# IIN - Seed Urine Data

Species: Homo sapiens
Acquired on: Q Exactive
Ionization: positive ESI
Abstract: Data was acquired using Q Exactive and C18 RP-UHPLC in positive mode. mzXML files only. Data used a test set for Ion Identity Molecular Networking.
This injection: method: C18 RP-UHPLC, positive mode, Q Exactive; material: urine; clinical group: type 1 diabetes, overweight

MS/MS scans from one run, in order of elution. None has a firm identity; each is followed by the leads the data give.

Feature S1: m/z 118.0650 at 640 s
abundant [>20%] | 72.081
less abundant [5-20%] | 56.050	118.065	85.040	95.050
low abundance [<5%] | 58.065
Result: The ion is C8H8N+. A better scan would help confirm this. Some main peaks are unassigned, so the spectrum may be mixed.

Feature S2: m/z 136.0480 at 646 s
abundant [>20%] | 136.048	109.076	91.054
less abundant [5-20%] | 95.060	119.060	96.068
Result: The ion is C4H7N3NaO+. Another ion of the same compound would help confirm this.

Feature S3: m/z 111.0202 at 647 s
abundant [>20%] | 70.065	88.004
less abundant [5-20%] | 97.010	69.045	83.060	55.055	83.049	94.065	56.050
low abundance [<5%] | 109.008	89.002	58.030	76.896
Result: No confident formula. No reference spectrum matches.

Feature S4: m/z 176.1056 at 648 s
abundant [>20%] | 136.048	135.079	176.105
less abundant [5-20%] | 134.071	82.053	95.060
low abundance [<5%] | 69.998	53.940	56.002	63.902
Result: Low-mass fragments fit 134.071 C7H8N3+. No confident formula. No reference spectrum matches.

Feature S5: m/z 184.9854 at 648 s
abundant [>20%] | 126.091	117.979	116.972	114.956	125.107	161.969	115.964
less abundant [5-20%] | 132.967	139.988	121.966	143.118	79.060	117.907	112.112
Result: Reads as inorganic or metal-containing ion. Estimated probability 0.80.

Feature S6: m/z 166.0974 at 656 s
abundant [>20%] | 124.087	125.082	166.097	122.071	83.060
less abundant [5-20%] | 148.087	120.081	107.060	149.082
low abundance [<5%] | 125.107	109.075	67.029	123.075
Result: C8H12N3O+; most likely C8H11N3O as [M+H]+. No structure assigned. Estimated probability 0.87.
Candidates for C8H11N3O [M+H]+, with the chance of each: N-[(2-methylpyrimidin-4-yl)methyl]acetamide, CC(=O)NCc1ccnc(C)n1 0.05; CC(=O)Cc1cnc(C)nc1N (in silico) 0.05; Cc1ncc(CCC=O)c(N)n1 (in silico) 0.03; none of these 0.87
Fragment ions: 83.060: C4H7N2+ (C4H5NO lost); 107.060: C6H7N2+ (C2H5NO lost); 109.075: C6H9N2+ (C2H3NO lost); 122.071: C6H8N3+ (C2H4O lost); 124.087: C6H10N3+ (C2H2O lost); 148.087: C8H10N3+ (H2O lost); 166.097: C8H12N3O+ (precursor)

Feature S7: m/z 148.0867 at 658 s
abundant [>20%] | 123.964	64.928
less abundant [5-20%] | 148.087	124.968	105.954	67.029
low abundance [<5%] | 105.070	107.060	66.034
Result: Ion formula probably C8H10N3+. Some main peaks are unassigned, so the spectrum may be mixed.

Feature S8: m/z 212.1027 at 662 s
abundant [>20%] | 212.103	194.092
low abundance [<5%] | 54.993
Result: C9H14N3O3+; most likely C9H13N3O3 as [M+H]+. No structure assigned. A better scan would help confirm this. Estimated probability 0.85.
Fragment ions: 194.092: C9H12N3O2+ (H2O lost); 212.103: C9H14N3O3+ (precursor)

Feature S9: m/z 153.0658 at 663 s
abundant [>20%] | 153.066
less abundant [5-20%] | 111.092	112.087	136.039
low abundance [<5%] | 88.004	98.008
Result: C7H9N2O2+; most likely C7H8N2O2 as [M+H]+. No structure assigned.

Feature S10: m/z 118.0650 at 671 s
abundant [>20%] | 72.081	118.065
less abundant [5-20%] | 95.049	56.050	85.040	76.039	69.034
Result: The ion is C8H8N+. A better scan would help confirm this. Some main peaks are unassigned, so the spectrum may be mixed.

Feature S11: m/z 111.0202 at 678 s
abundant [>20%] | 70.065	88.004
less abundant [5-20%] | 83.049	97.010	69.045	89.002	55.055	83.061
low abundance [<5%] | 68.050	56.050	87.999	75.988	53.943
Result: No confident formula. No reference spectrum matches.

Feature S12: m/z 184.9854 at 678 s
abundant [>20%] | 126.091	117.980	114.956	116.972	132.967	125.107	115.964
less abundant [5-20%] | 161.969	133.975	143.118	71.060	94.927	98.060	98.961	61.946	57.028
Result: Reads as inorganic or metal-containing ion. Estimated probability 0.80.

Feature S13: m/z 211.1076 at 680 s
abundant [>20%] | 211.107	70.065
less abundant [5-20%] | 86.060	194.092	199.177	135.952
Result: C10H15N2O3+; most likely C10H14N2O3 as [M+H]+. No structure assigned. Likely class: Carboxylic acids and derivatives. Estimated probability 0.83.
Candidates for C10H14N2O3 [M+H]+, with the chance of each: Cyclic-Pro-hyp, O=C1C2CC(O)CN2C(=O)C2CCCN12 0.11; none of these 0.89
Fragment ions: 70.065: C4H8N+; 86.060: C4H8NO+; 211.107: C10H15N2O3+ (precursor)

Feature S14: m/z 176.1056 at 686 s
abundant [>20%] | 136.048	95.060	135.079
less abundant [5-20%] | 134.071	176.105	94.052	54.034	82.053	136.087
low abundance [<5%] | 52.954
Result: Low-mass fragments fit 136.087 C7H10N3+, 134.071 C7H8N3+, 54.034 C3H4N+. No confident formula. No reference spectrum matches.

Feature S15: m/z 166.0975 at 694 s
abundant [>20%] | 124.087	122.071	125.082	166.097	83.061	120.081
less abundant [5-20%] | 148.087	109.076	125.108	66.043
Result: C8H12N3O+; most likely C8H11N3O as [M+H]+. No structure assigned. Estimated probability 0.87.
Candidates for C8H11N3O [M+H]+, with the chance of each: N-[(2-methylpyrimidin-4-yl)methyl]acetamide, CC(=O)NCc1ccnc(C)n1 0.05; CC(=O)Cc1cnc(C)nc1N (in silico) 0.05; Cc1ncc(CCC=O)c(N)n1 (in silico) 0.03; none of these 0.87
Fragment ions: 83.061: C4H7N2+ (C4H5NO lost); 109.076: C6H9N2+ (C2H3NO lost); 122.071: C6H8N3+ (C2H4O lost); 124.087: C6H10N3+ (C2H2O lost); 148.087: C8H10N3+ (H2O lost); 166.097: C8H12N3O+ (precursor)
